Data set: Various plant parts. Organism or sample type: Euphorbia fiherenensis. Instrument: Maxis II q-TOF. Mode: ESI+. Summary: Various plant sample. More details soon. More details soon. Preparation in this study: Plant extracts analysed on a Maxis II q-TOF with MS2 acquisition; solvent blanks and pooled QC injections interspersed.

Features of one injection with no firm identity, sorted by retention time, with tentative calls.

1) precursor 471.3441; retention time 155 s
- 107.082 476
- 109.065 471 <C7H9O+>
- 109.101 792 <C8H13+>
- 135.119 307
- 153.083 345
- 181.126 321
- 184.074 359
- 189.162 710
- 207.176 1560 <C14H23O+>
- 231.144 506
- 285.190 450
- 301.220 333
- 310.208 307
- 313.210 409
- 327.231 491 <C22H31O2+>
- 377.266 365 <C23H37O4+ loss of C7H10>
- 394.285 319
- 399.278 479
- 413.297 354
- 435.320 1333
- 453.295 836
- 453.334 3962 <C30H45O3+ loss of H2O>
- 454.287 465
- 454.330 1497
- 455.286 704
- 455.313 789 <C29H43O4+ loss of CH4>
- 455.325 669
- 471.346 10000 <C30H47O4+ (precursor)>
Annotation: Ion formula probably C30H47O4+. May be an in-source fragment. Estimated probability 0.72.

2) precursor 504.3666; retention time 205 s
- 107.085 561 <C8H11+>
- 109.099 463 <C8H13+>
- 121.099 527
- 123.117 564
- 161.132 609
- 163.110 670 <C11H15O+>
- 177.126 449 <C12H17O+>
- 179.104 458
- 181.120 511 <C11H17O2+>
- 191.106 673 <C12H15O2+>
- 193.156 637 <C13H21O+>
- 203.182 497
- 205.162 519
- 411.284 801 <C27H39O3+ loss of C3H11NO2>
- 427.288 637 <C27H39O4+ loss of C3H11NO>
- 441.345 547
- 451.317 3213 <C30H43O3+ loss of 2 H2O + NH3>
- 453.334 1992
- 468.318 1479
- 469.257 446
- 469.328 8652 <C30H45O4+ loss of H2O + NH3>
- 469.382 505
- 470.331 2244
- 485.318 1044
- 486.321 2408
- 487.341 10000 <C30H47O5+ loss of NH3>
- 488.304 851
- 488.345 1825
Annotation: Ion formula probably C30H50NO5+. This ion alone may not settle the call. Estimated probability 0.81.

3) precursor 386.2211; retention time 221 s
- 83.082 71
- 95.051 79
- 111.081 85
- 123.083 100
- 145.099 70
- 149.144 72
- 159.086 75
- 160.118 70
- 161.133 95
- 180.150 108 <C10H18N3+>
- 192.081 2161 <C14H10N+>
- 193.087 337
- 197.097 124 <C14H13O+>
- 207.186 76
- 220.176 82
- 233.155 80
- 239.148 71
- 250.824 82
- 281.191 77
- 293.204 71
- 307.214 72
- 309.151 76
- 351.258 94
- 369.199 106 <C25H25N2O+ loss of NH3>
- 369.268 130
- 369.340 85
- 379.816 80
- 386.221 10000 <C25H28N3O+ (precursor)>
Annotation: Ion formula probably C25H28N3O+. Estimated probability 0.57.
Chance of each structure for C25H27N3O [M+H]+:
- CCCCC1=NC2(CCCC2)C(=O)N1Cc1ccc(-c2ccccc2C#N)cc1: 45%
- none of these: 55%

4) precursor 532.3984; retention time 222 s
- 107.084 532 <C8H11+>
- 109.100 1025 <C8H13+>
- 121.100 627
- 133.101 673 <C10H13+>
- 147.114 742
- 159.119 708
- 161.132 1083
- 173.132 567 <C13H17+>
- 175.148 1004 <C13H19+>
- 185.136 462
- 187.147 1660 <C14H19+>
- 199.145 646
- 201.162 648 <C15H21+>
- 205.157 739 <C14H21O+>
- 217.158 470 <C15H21O+>
- 217.194 685 <C16H25+>
- 244.169 1124 <C16H22NO+>
- 261.218 727
- 264.195 884 <C16H26NO2+>
- 353.268 594 <C21H37O4+>
- 403.335 677 <C30H43+>
- 421.343 928 <C30H45O+>
- 437.338 1088 <C30H45O2+ loss of C2H9NO3>
- 455.351 1713 <C30H47O3+ loss of C2H7NO2>
- 480.383 1808
- 514.388 4958 <C32H52NO4+ loss of H2O>
- 515.391 981
- 532.397 10000 <C32H54NO5+ (precursor)>
Annotation: Ion C32H54NO5+, likely [M+H]+ of C32H53NO5; structure open. Estimated probability 0.90.

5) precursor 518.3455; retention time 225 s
- 95.086 945 <C7H11+>
- 109.099 1447 <C8H13+>
- 115.079 1069
- 121.102 1278
- 133.103 1099
- 135.115 806
- 147.118 1412 <C11H15+>
- 183.133 1009
- 184.073 1517
- 185.133 875 <C14H17+>
- 205.153 756
- 423.357 771
- 437.303 1134 <C29H41O3+ loss of CH7NO3>
- 441.336 855 <C29H45O3+ loss of CH3NO3>
- 457.325 1059 <C29H45O4+ loss of CH3NO2>
- 465.298 2849 <C30H41O4+ loss of 2 H2O + NH3>
- 467.313 1059
- 483.266 781
- 483.308 8106 <C30H43O5+ loss of H2O + NH3>
- 483.360 905
- 484.310 1432
- 485.325 905
- 500.349 796
- 500.415 980
- 501.323 10000 <C30H45O6+ loss of NH3>
- 501.366 2134
- 502.328 1318
- 518.344 9015 <C30H48NO6+ (precursor)>
Annotation: Ion formula probably C30H48NO6+. Estimated probability 0.54.

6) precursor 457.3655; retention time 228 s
- 95.085 248 <C7H11+>
- 107.084 356 <C8H11+>
- 109.101 559 <C8H13+>
- 121.101 451
- 135.116 492
- 147.117 346 <C11H15+>
- 149.134 230
- 153.127 279 <C10H17O+>
- 163.146 219
- 165.126 2218 <C11H17O+>
- 187.146 281 <C14H19+>
- 193.120 267
- 193.158 215 <C13H21O+>
- 201.165 465 <C15H21+>
- 203.177 399
- 227.182 244
- 231.175 281 <C16H23O+>
- 249.185 1456 <C16H25O2+>
- 250.185 215
- 269.224 430 <C20H29+>
- 287.239 402 <C20H31O+>
- 305.245 619 <C20H33O2+>
- 403.333 508 <C30H43+ loss of 3 H2O>
- 421.345 3379 <C30H45O+ loss of 2 H2O>
- 422.348 826
- 439.356 3066 <C30H47O2+ loss of H2O>
- 440.360 764
- 457.367 10000 <C30H49O3+ (precursor)>
Annotation: Ion C30H49O3+, likely [M+H]+ of C30H48O3; structure open. Estimated probability 0.87.

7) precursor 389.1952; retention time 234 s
- 107.086 810 <C8H11+>
- 149.023 580 <C8H5O3+>
- 211.116 585 <C8H19O6+>
- 223.146 1057 <C17H19+>
- 239.138 800
- 241.117 569
- 260.118 837
- 265.158 1154 <C19H21O+>
- 267.136 2451 <C18H19O2+>
- 269.113 789
- 275.135 735
- 281.138 660 <C15H21O5+>
- 283.169 1974 <C19H23O2+>
- 293.151 4104 <C20H21O2+ loss of C2H8O4>
- 311.161 10000 <C20H23O3+ loss of C2H6O3>
- 312.164 1261
- 329.175 8110 <C20H25O4+ loss of C2H4O2>
- 329.211 671
- 330.181 1674
- 335.162 714 <C22H23O3+ loss of 3 H2O>
- 347.187 671 <C20H27O5+ loss of C2H2O>
- 353.173 1030 <C22H25O4+ loss of 2 H2O>
- 353.241 923
- 355.280 944
- 371.179 724
- 371.263 1196
- 373.272 671
- 389.194 1346 <C22H29O6+ (precursor)>
Annotation: Ion C22H29O6+, likely [M+H]+ of C22H28O6; structure open. Estimated probability 0.88.

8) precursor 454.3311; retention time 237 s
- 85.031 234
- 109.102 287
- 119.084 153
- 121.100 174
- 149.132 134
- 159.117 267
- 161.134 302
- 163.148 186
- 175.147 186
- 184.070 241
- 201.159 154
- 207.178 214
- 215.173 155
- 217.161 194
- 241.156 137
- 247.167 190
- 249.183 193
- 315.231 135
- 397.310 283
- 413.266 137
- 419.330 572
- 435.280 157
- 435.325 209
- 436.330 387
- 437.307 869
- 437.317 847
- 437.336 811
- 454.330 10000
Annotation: Losses from the precursor: NH3 to 437.307. Low-mass fragments fit 109.102 C8H13+. Formula: undetermined. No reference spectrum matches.

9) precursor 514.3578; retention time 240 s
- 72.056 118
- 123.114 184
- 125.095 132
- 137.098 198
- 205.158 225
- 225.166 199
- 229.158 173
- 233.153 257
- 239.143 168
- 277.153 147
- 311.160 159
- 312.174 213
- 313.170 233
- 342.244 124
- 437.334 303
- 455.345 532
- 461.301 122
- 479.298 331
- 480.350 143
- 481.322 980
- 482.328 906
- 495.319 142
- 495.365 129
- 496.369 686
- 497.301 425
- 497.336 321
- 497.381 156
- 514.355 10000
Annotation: Losses from the precursor: CH4O to 482.328. Formula: undetermined. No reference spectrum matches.

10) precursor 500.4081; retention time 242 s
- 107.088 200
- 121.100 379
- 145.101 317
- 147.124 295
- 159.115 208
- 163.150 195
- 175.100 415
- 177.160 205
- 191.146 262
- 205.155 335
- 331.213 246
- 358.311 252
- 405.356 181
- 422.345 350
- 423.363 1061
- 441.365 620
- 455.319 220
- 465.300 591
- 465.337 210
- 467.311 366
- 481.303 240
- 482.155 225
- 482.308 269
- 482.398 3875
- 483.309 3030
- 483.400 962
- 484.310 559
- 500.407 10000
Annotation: Losses from the precursor: H2O to 482.398. Low-mass fragments fit 147.124 C5H15N4O+. Formula: undetermined. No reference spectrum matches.

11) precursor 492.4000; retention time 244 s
- 95.087 235
- 107.089 240
- 109.101 244
- 135.118 276
- 149.134 283
- 165.126 631 <C11H17O+>
- 201.162 350
- 231.193 301
- 249.180 608
- 305.245 496 <C20H33O2+>
- 398.317 213
- 421.312 230
- 421.343 847 <C30H45O+ loss of H9NO3>
- 422.348 331
- 439.288 237
- 439.357 1039 <C30H47O2+ loss of 2 H2O + NH3>
- 440.355 342
- 455.350 288
- 456.321 249
- 456.360 614
- 457.365 10000 <C30H49O3+ loss of H2O + NH3>
- 458.373 1868
- 473.366 353
- 474.294 291
- 474.354 630
- 475.305 380
- 475.341 988
- 492.400 644 <C30H54NO4+ (precursor)>
Annotation: Ion C30H54NO4+, likely [M+NH4]+ of C30H50O4; structure open. Estimated probability 0.85.
Chance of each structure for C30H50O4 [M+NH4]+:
- eichlerianic acid, C=C(C)C1CCC2(C)C(CCC3C(C4(C)CCC(C(C)(C)O)O4)CCC32C)C1(C)CCC(=O)O: 5%
- Bryodulcosigenin, CC(CCC(O)C(C)(C)O)C1CCC2(C)C3CC=C4C(CCC(O)C4(C)C)C3(C)C(=O)CC12C: 4%
- Soyasapogenol A, CC1(C)CC2C3=CCC4C5(C)CCC(O)C(C)(CO)C5CCC4(C)C3(C)CCC2(C)C(O)C1O: 4%
- none of these: 87%

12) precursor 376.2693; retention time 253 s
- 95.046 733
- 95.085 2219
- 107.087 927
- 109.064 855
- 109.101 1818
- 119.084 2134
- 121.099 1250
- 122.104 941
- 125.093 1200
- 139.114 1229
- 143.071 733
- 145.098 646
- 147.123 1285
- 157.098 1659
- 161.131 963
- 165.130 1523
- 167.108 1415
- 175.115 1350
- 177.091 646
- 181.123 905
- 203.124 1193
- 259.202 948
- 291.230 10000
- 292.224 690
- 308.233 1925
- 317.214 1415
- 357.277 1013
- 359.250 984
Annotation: Ion formula probably C19H38NO6+. This spectrum alone may not be enough to confirm it.

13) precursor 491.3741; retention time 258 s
- 95.086 2307 <C7H11+>
- 109.100 2302 <C8H13+>
- 121.064 2439 <C8H9O+>
- 121.101 2842
- 123.080 3616 <C8H11O+>
- 135.116 2537
- 147.115 2612 <C11H15+>
- 161.132 2505
- 181.121 4790 <C11H17O2+>
- 187.147 2156 <C14H19+>
- 191.177 2725
- 201.162 3110 <C15H21+>
- 203.178 3477
- 207.138 4434 <C13H19O2+>
- 269.226 5635 <C20H29+>
- 287.236 2358 <C20H31O+>
- 379.300 3052 <C27H39O+>
- 397.307 8999 <C27H41O2+ loss of C3H10O3>
- 398.310 2014
- 415.318 2064 <C27H43O3+ loss of C3H8O2>
- 421.344 3123
- 437.335 4634
- 439.355 3330
- 455.349 6943 <C30H47O3+ loss of 2 H2O>
- 456.356 3813
- 457.364 10000
- 473.361 7095 <C30H49O4+ loss of H2O>
- 474.365 2856
Annotation: The ion is C30H51O5+. Estimated probability 0.99.

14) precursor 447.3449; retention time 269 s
- 95.084 783 <C7H11+>
- 111.081 775 <C7H11O+>
- 121.064 795 <C8H9O+>
- 121.101 787
- 123.080 841 <C8H11O+>
- 177.125 1174
- 184.077 2737
- 191.178 1705
- 195.141 907
- 207.136 4280 <C13H19O2+>
- 305.243 1047
- 379.301 2908 <C27H39O+ loss of CH8O3>
- 380.304 868
- 395.301 988
- 397.312 6626 <C27H41O2+ loss of CH6O2>
- 398.315 1891
- 411.286 1392
- 411.323 1744 <C28H43O2+ loss of 2 H2O>
- 413.272 1333
- 413.308 2411 <C27H41O3+ loss of CH6O>
- 415.321 5811 <C27H43O3+ loss of CH4O>
- 416.318 1458
- 429.300 4011
- 429.337 4189 <C28H45O3+ loss of H2O>
- 430.300 1841
- 430.342 1384
- 431.310 10000 <C27H43O4+ loss of CH4>
- 447.348 4314 <C28H47O4+ (precursor)>
Annotation: Ion formula probably C28H47O4+. Estimated probability 0.56.

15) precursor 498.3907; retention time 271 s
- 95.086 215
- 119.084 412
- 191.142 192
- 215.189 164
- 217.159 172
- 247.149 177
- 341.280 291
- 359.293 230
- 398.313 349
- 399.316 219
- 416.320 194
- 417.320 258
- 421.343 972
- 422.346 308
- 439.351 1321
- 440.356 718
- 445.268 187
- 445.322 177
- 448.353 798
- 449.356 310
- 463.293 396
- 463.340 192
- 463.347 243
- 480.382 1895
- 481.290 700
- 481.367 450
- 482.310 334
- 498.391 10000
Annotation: Losses from the precursor: NH3 to 481.367, H2O to 480.382. Formula candidates: C32H52NO3+, score 0.54; C27H52N3O5+, score 0.46. If C32H52NO3+: peaks explained: 481.367 C32H49O3+, 480.382 C32H50NO2+, 448.353 C31H46NO+, 440.356 C29H46NO2+, 439.351 C30H47O2+, 421.343 C30H45O+, 416.320 C26H42NO3+, 359.293 C24H39O2+, 341.280 C24H37O+, 247.149 C19H19+, 217.159 C15H21O+, 191.142 C13H19O+, 119.084 C9H11+, 95.086 C7H11+. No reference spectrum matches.

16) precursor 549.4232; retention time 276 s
- 81.072 1082
- 95.088 1031
- 109.102 1342 <C8H13+>
- 159.103 1110 <C8H15O3+>
- 161.135 1190
- 175.146 1406 <C8H19N2O2+>
- 179.105 2336 <C11H15O2+>
- 203.141 1630
- 205.150 1046
- 207.212 1053 <C15H27+>
- 215.139 1652 <C10H19N2O3+>
- 223.167 1226
- 247.138 1456
- 267.173 1500
- 273.148 1334 <C17H21O3+>
- 285.189 1298
- 295.169 1399 <C20H23O2+>
- 313.179 1975
- 359.294 4824
- 360.296 3281
- 373.198 1766
- 419.313 1724 <C26H43O4+>
- 420.314 2437 <C25H42NO4+>
- 433.221 10000
- 438.326 1125
- 471.348 1320 <C30H47O4+ loss of C2H10N2O>
- 473.252 1752
- 549.426 3462 <C32H57N2O5+ (precursor)>
Annotation: Ion formula probably C32H57N2O5+. This ion alone may not settle the call. Estimated probability 0.74.

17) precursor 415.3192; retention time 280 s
- 105.074 207
- 109.102 261 <C8H13+>
- 123.080 212 <C8H11O+>
- 125.097 237 <C8H13O+>
- 133.099 267
- 135.117 300
- 150.138 230
- 159.122 254
- 173.131 276 <C13H17+>
- 187.147 311 <C14H19+>
- 189.159 394
- 192.183 258
- 201.163 228 <C15H21+>
- 203.175 583
- 207.140 782 <C13H19O2+>
- 217.161 208 <C15H21O+>
- 231.167 463
- 269.224 316 <C20H29+>
- 274.222 240
- 305.240 627
- 361.295 251
- 379.254 242
- 379.300 807 <C27H39O+ loss of 2 H2O>
- 397.307 2908 <C27H41O2+ loss of H2O>
- 398.302 219
- 398.331 388
- 399.287 295 <C26H39O3+ loss of CH4>
- 415.321 10000 <C27H43O3+ (precursor)>
Annotation: Ion formula probably C27H43O3+. Estimated probability 0.86.

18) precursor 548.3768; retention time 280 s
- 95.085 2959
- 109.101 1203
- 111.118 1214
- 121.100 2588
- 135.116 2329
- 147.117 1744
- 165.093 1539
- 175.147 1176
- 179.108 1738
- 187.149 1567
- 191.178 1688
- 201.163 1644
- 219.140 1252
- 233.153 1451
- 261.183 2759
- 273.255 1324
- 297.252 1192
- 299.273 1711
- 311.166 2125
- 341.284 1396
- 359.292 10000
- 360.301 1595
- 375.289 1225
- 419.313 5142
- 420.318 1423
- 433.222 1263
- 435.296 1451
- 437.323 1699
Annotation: Low-mass fragments fit 111.118 C8H15+. Formula candidates: C32H54NO4S+, score 0.23; C35H50NO4+, score 0.10. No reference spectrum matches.

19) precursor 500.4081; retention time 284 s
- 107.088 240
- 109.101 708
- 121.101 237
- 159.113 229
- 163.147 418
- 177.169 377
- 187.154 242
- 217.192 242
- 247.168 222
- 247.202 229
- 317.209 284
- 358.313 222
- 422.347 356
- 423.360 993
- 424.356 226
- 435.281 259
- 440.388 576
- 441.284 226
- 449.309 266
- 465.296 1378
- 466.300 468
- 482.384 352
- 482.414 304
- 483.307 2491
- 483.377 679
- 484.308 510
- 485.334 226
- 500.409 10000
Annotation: Ion formula probably C32H54NO3+. This scan alone may not settle the call.
